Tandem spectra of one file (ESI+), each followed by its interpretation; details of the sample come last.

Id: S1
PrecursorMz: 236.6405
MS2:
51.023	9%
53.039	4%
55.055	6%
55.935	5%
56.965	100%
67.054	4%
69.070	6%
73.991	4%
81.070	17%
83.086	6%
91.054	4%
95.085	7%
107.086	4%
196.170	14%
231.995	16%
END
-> Formula: undetermined. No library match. Elutes at 11.5 min.

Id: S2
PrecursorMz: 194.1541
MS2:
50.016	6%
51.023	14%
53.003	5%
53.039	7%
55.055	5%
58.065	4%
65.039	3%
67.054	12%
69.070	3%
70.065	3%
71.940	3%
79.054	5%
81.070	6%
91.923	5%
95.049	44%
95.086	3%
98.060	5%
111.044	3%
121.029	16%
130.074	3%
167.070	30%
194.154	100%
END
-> Best ion formula, uncertain: C12H20NO+. Elutes at 11.5 min.
Annotated peaks: 50.016 C4H2+•; 51.023 C4H3+; 53.003 C3HO+; 53.039 C4H5+; 55.055 C4H7+; 58.065 C3H8N+; 65.039 C5H5+; 67.054 C5H7+; 69.070 C5H9+; 70.065 C4H8N+; 79.054 C6H7+; 81.070 C6H9+; 95.049 C6H7O+ (C6H13N lost); 95.086 C7H11+ (C5H9NO lost); 98.060 C5H8NO+ (C7H12 lost); 194.154 C12H20NO+ precursor
Candidates for C12H19NO [M+H]+, with the chance of each: 1-azatricyclo[7.3.1.05,13]tridecan-2-one, O=C1CCC2CCCC3CCCN1C32 0.21; none of these 0.79

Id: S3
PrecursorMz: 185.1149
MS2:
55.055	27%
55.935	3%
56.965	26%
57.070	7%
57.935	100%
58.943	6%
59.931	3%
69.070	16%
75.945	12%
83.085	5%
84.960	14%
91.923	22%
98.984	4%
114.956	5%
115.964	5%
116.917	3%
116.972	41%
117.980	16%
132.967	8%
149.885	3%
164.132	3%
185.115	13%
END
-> Low-mass fragments fit 57.070 C4H9+. Formula: undetermined. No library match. Elutes at 11.6 min.

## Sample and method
Sample origin: Homo sapiens
Instrument: Q Exactive
Clinical group: first episode psychosis
Material: plasma
Title: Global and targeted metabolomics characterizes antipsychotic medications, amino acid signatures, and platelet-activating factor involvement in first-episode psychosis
